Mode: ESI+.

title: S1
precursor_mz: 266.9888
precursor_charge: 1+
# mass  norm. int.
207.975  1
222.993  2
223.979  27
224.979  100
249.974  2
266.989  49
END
Likely inorganic or metal-containing ion. (p = 0.80). It comes off at 88.8 min.

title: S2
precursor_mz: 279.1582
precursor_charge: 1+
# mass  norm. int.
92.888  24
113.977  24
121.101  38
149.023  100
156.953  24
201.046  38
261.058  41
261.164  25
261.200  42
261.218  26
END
Likely formula C16H22O4 ([M+H]+, ion C16H23O4+). It comes off at 89.6 min.

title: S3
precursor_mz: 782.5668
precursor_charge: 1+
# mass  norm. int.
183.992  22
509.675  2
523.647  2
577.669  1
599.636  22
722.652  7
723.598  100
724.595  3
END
The ion is C42H82NNaO8P+. A better scan would help confirm this. It comes off at 88.7 min.

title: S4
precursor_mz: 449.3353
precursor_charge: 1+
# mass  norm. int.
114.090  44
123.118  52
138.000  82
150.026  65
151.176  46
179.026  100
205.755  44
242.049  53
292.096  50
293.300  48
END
Best ion formula, uncertain: C26H45N2O4+. A better scan would help confirm this. It comes off at 89.0 min.

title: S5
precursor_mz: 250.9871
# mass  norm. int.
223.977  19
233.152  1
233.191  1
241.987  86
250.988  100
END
Likely inorganic or metal-containing ion. (p = 0.80). It comes off at 88.6 min.

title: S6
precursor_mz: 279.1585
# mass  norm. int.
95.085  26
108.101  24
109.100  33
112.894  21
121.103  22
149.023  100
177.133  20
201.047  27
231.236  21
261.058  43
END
Likely formula C16H22O4 ([M+H]+, ion C16H23O4+). It comes off at 88.6 min.

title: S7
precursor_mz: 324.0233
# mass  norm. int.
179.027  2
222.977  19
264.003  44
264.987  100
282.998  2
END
Formula candidates: C15H9ClF2NO3+ 0.84. Top candidate: [M+H]+ of C15H8ClF2NO3. Under C15H9ClF2NO3+: assigned ions: 264.987 C13H4ClF2O2+, 264.003 C13H5ClF2NO+. Neutral losses: C2H4O2 to 264.003. It comes off at 89.1 min.

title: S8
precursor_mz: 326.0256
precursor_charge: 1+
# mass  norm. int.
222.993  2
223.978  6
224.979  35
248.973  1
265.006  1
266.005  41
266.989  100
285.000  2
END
Formula candidates: C12H12N3O4S2+ 0.80. Top candidate: [M+H]+ of C12H11N3O4S2. Under C12H12N3O4S2+: peaks explained: 266.989 C10H7N2O3S2+, 266.005 C10H8N3O2S2+, 224.979 C8H5N2O2S2+, 223.978 C4H6N3O4S2+. Neutral losses: C2H4O2 to 266.005. It comes off at 88.7 min.

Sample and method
Organism or sample type: Papio anubis
Instrument: LTQ Orbitrap Velos (Thermo Scientific)
Study design: Study of how moderate maternal nutrient restriction causing intrauterine growth restriction affects fetal baboon cardiac tissue. Lipidomics of fetal heart tissue was done, with fetuses from control-fed or 70% diet-restricted mothers.
Sample: material: fetal cardiac tissue
Data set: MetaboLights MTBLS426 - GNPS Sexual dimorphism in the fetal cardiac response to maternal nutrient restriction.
